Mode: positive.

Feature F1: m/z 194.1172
58.066 (rel. int. 21) C3H8N+
107.049 (rel. int. 2)
135.044 (rel. int. 60) C8H7O2+ loss of C3H9N
136.048 (rel. int. 2)
170.914 (rel. int. 8)
188.924 (rel. int. 18)
194.117 (rel. int. 100) C11H16NO2+ precursor
Result: Tentatively (4-carboxyphenyl)methyl-trimethylazanium, C[N+](C)(C)Cc1ccc(C(=O)O)cc1 or a related isomer (C11H16NO2, [M]+). (p = 0.52). Observed at 741 s.
Structure candidates for C11H16NO2 [M]+, most likely first: (4-carboxyphenyl)methyl-trimethylazanium, C[N+](C)(C)Cc1ccc(C(=O)O)cc1 40% | (3-carboxyphenyl)methyl-trimethylazanium, C[N+](C)(C)Cc1cccc(C(=O)O)c1 3% | none of these 57%

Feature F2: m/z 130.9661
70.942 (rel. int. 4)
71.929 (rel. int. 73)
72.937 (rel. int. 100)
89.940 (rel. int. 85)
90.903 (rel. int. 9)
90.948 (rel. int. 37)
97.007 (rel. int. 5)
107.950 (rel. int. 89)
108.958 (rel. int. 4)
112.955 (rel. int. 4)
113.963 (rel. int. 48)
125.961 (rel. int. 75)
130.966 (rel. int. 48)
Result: Likely inorganic or metal-containing ion. (p = 0.80). Observed at 741 s.

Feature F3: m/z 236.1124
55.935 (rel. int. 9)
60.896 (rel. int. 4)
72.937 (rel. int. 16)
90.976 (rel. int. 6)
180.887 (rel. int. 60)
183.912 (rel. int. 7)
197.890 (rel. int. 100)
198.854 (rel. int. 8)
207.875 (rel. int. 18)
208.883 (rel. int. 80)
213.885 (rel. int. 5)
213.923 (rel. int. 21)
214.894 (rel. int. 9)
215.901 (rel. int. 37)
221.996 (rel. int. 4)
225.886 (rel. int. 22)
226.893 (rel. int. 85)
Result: Likely inorganic or metal-containing ion. (p = 0.80). Observed at 742 s.

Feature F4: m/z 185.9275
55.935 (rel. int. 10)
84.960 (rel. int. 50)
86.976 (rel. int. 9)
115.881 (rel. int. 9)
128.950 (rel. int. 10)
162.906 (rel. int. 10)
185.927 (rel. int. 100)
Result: Likely inorganic or metal-containing ion. (p = 0.80). Observed at 745 s.

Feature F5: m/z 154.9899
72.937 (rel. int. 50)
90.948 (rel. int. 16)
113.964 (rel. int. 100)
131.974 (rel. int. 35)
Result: Likely inorganic or metal-containing ion. (p = 0.80). Observed at 745 s.

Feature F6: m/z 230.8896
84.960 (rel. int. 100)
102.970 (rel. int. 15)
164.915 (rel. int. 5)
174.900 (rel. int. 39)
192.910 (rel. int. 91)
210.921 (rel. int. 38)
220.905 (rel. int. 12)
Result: Likely inorganic or metal-containing ion. (p = 0.80). Observed at 745 s.

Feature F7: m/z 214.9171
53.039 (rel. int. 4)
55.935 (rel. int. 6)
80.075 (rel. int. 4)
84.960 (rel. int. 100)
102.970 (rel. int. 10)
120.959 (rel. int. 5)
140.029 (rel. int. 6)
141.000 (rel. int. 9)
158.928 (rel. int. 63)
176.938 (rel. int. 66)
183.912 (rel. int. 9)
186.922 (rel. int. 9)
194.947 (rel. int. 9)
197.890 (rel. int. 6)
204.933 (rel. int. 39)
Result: Likely inorganic or metal-containing ion. (p = 0.80). Observed at 746 s.

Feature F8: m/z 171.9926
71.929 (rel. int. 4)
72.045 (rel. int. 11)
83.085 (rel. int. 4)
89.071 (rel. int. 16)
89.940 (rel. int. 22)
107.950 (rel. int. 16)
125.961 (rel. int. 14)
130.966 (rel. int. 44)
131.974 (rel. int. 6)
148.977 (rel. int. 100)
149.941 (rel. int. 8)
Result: Likely inorganic or metal-containing ion. (p = 0.80). Observed at 747 s.

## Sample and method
Sample origin: Mus musculus
MS platform: Q Exactive
Preparation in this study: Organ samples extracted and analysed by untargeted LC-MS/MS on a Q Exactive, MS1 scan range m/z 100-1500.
Sample: material: liver; sex: female
Project: ABX 3D Mouse Plates 22-28
MassIVE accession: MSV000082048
